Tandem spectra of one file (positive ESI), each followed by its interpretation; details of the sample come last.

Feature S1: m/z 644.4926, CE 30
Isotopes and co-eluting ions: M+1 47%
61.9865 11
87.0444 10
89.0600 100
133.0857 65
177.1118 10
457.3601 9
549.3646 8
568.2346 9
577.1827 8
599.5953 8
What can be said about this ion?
Ion C32H70NO11+, likely [M+NH4]+ of C32H66O11; structure open. A better scan would help confirm this. Estimated probability 0.84. RT = 10.8 min.
Annotated peaks: 87.0444 C4H7O2+; 89.0600 C4H9O2+; 133.0857 C6H13O3+; 177.1118 C8H17O4+
Ranked candidates for C32H66O11 [M+NH4]+: CCCCCCCCCCCCOCCOCCOCCOCCOCCOCCOCCOCCOCCOCCO: 30%; CC(C)CC(C)CC(CC(C)C)OCCOCCOCCOCCOCCOCCOCCOCCOCCOCCO: 5%; CCCCCCCCCCC(C)OCCOCCOCCOCCOCCOCCOCCOCCOCCOCCO (in silico): 3%; something else: 62%

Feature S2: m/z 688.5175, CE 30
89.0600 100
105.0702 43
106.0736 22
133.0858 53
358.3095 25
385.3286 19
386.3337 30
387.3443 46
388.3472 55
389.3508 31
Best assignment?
By mass alone: 133.0858 C6H13O3+, 105.0702 C8H9+, 89.0600 C4H9O2+. The spectrum may be mixed. RT = 10.8 min

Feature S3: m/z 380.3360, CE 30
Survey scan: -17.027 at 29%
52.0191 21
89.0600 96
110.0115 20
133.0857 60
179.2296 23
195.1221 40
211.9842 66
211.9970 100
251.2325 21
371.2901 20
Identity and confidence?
By mass alone: 133.0857 C6H13O3+, 89.0600 C4H9O2+. RT = 10.8 min

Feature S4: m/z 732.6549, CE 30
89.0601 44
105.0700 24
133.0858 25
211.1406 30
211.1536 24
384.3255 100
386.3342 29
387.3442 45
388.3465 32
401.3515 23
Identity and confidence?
By mass alone: 133.0858 C6H13O3+, 105.0700 C8H9+, 89.0601 C4H9O2+. The spectrum may be mixed. RT = 10.8 min

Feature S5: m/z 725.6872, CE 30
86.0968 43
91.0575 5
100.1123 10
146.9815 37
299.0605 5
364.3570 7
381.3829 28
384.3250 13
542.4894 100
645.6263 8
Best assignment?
By mass alone: 100.1123 C6H14N+, 86.0968 C5H12N+. The spectrum may be mixed. RT = 10.8 min

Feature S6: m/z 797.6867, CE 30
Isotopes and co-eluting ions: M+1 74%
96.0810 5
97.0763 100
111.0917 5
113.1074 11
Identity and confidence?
By mass alone: 113.1074 C6H13N2+, 111.0917 C6H11N2+, 97.0763 C5H9N2+, 96.0810 C6H10N+. RT = 10.8 min

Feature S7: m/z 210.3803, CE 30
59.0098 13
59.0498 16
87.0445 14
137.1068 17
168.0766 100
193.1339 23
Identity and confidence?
No confident match or formula. The spectrum may be mixed. RT = 10.8 min

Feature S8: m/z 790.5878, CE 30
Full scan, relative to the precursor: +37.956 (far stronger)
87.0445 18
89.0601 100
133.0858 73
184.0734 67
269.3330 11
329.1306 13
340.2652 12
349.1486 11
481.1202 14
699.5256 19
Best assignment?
Precursor loses C3H9NO2 to 699.5256. By mass alone: 133.0858 C6H13O3+, 89.0601 C4H9O2+, 87.0445 C4H7O2+. RT = 10.8 min

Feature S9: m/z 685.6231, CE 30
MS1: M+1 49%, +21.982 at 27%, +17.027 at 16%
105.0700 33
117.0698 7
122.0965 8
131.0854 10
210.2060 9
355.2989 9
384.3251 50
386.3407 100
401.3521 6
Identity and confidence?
Best ion formula, uncertain: C44H81N2O3+. RT = 10.8 min

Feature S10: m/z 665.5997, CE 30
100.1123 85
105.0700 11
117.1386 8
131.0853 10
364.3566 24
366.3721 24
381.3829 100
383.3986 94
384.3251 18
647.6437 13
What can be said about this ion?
By mass alone: 131.0853 C10H11+, 117.1386 C6H17N2+, 105.0700 C8H9+, 100.1123 C6H14N+. The spectrum may be mixed. RT = 10.8 min

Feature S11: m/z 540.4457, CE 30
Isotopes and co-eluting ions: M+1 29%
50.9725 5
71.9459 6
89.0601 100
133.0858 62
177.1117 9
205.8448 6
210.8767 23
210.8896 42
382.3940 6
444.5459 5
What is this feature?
Best ion formula, uncertain: C28H62NO8+. This spectrum alone may not be enough to confirm it. Estimated probability 0.68. RT = 10.8 min.
Ranked candidates for C28H58O8 [M+NH4]+: Poly THF n7, OCCCCOCCCCOCCCCOCCCCOCCCCOCCCCOCCCCO: 14%; something else: 86%

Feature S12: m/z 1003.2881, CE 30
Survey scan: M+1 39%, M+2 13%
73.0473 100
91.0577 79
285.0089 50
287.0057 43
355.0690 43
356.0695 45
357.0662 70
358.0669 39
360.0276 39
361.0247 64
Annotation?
Unassigned. RT = 10.8 min

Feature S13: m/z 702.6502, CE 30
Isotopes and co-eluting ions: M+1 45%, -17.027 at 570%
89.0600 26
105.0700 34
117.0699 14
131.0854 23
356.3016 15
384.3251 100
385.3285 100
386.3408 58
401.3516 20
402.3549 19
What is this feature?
By mass alone: 131.0854 C10H11+, 117.0699 C9H9+, 105.0700 C8H9+, 89.0600 C4H9O2+. RT = 10.9 min

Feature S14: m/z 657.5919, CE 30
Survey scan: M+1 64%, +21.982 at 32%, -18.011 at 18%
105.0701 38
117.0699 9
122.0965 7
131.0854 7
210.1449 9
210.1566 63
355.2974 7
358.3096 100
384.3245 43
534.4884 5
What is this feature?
By mass alone: 131.0854 C10H11+, 122.0965 C8H12N+, 117.0699 C9H9+, 105.0701 C8H9+. RT = 10.9 min

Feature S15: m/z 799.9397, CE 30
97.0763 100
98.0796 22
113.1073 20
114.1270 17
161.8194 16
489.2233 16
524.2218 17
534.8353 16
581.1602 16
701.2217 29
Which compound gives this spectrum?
By mass alone: 113.1073 C6H13N2+, 97.0763 C5H9N2+. RT = 10.9 min

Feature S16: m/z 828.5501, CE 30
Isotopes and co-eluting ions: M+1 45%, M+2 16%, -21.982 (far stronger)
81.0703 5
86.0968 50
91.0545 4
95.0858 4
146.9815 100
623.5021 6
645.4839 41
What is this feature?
Ion C46H80NNaO8P+, likely [M+Na]+ of C46H80NO8P; structure open. Estimated probability 0.88. RT = 10.9 min.
Annotated peaks: 81.0703 C6H9+; 86.0968 C5H12N+; 91.0545 C7H7+; 95.0858 C7H11+; 146.9815 C2H5NaO4P+; 645.4839 C34H71NaO7P+

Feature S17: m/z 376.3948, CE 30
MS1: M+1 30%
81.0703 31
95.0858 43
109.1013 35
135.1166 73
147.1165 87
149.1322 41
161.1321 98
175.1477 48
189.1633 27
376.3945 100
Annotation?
By mass alone: 149.1322 C11H17+, 147.1165 C11H15+, 135.1166 C10H15+, 109.1013 C8H13+, 95.0858 C7H11+, 81.0703 C6H9+. RT = 10.9 min

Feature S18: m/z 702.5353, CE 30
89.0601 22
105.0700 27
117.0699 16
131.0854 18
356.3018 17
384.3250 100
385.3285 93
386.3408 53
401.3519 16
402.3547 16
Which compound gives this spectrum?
Best ion formula, uncertain: C35H76NO12+. This spectrum alone may not be enough to confirm it. The spectrum may be mixed. RT = 10.9 min

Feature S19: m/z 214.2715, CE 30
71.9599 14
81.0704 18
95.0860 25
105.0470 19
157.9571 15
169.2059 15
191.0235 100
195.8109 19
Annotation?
Unassigned. RT = 10.9 min

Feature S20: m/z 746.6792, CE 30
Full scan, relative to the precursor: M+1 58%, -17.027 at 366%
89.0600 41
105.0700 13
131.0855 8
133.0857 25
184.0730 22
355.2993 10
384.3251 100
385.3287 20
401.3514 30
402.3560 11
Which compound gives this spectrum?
By mass alone: 133.0857 C6H13O3+, 131.0855 C10H11+, 105.0700 C8H9+, 89.0600 C4H9O2+. RT = 10.9 min

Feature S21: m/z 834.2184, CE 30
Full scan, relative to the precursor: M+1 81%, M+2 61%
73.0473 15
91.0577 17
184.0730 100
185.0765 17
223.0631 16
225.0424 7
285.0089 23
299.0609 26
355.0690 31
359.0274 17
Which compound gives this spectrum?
Reads as siloxane background ion. Estimated probability 0.95. RT = 10.9 min

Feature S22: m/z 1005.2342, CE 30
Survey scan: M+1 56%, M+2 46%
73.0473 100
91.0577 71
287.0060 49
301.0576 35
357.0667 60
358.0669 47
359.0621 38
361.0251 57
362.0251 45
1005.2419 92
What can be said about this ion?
Unassigned. RT = 10.9 min

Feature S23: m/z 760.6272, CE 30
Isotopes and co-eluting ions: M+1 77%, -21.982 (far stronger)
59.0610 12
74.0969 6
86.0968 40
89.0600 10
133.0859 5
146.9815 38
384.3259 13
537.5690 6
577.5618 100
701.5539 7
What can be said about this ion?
By mass alone: 133.0859 C6H13O3+, 89.0600 C4H9O2+, 86.0968 C5H12N+, 74.0969 C4H12N+. RT = 10.9 min

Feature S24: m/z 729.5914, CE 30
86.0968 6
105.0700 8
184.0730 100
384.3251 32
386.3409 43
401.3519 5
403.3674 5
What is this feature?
A weak lead: SM 36:2;O2, C41H81N2O6P, [M+H]+. Estimated probability 0.57. The spectrum may be mixed. RT = 10.9 min.
Annotated peaks: 86.0968 C5H12N+; 105.0700 C8H9+; 184.0730 C5H15NO4P+

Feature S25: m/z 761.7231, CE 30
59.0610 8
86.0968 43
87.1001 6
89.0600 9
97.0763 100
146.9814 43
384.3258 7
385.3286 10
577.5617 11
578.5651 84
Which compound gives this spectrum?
By mass alone: 97.0763 C5H9N2+, 89.0600 C4H9O2+, 86.0968 C5H12N+. The spectrum may be mixed. RT = 10.9 min

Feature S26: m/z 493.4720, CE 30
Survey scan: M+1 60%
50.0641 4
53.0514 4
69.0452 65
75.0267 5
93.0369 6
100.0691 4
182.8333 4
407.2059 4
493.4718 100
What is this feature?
Tentative formulas, best first: C31H61N2O2+, score 0.47. By mass alone: 69.0452 C3H5N2+. RT = 11.0 min

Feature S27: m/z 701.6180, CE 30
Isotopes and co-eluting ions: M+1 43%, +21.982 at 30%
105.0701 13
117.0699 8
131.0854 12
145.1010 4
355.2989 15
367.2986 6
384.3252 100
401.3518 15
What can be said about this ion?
Best ion formula, uncertain: C44H81N2O4+. RT = 11.0 min

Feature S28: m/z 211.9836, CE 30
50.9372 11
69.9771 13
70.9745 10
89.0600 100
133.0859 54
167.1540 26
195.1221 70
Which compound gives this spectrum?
Unknown. The spectrum may be mixed. RT = 11.0 min

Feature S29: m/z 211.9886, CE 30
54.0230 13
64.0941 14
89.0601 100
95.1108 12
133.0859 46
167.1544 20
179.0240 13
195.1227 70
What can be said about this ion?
Unassigned. The spectrum may be mixed. RT = 11.0 min

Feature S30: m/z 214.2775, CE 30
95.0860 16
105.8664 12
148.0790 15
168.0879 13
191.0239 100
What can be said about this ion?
Unknown. RT = 11.0 min

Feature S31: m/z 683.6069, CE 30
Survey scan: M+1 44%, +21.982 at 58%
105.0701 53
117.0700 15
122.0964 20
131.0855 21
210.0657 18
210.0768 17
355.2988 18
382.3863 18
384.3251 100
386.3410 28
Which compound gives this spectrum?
By mass alone: 131.0855 C10H11+, 122.0964 C8H12N+, 117.0700 C9H9+, 105.0701 C8H9+. RT = 11.0 min

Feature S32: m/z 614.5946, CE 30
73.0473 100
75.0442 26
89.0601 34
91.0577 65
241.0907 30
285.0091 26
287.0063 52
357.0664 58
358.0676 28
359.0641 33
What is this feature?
By mass alone: 89.0601 C4H9O2+, 75.0442 C3H7O2+. The spectrum may be mixed. RT = 11.0 min

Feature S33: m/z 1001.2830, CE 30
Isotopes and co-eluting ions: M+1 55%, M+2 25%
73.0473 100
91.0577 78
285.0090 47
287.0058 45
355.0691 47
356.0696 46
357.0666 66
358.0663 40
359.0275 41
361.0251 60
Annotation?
Not annotated. RT = 11.0 min

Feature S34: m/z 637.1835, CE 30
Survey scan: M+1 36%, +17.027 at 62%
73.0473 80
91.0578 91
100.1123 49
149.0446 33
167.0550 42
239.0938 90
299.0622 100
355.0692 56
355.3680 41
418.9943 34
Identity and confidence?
By mass alone: 149.0446 C5H9O5+, 100.1123 C6H14N+. RT = 11.0 min

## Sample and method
Mass spectrometer: Thermo Q Exactive HF-X Orbitrap
Run type: pooled QC
Method: reversed phase C30, polarity switching
Sample: sample source: Plasma VLDL Fraction; chromatography: Reversed phase; Thermo Accucore C30 (150 x 2.1 mm, 2.6 µm); material: Blood (plasma)
Study: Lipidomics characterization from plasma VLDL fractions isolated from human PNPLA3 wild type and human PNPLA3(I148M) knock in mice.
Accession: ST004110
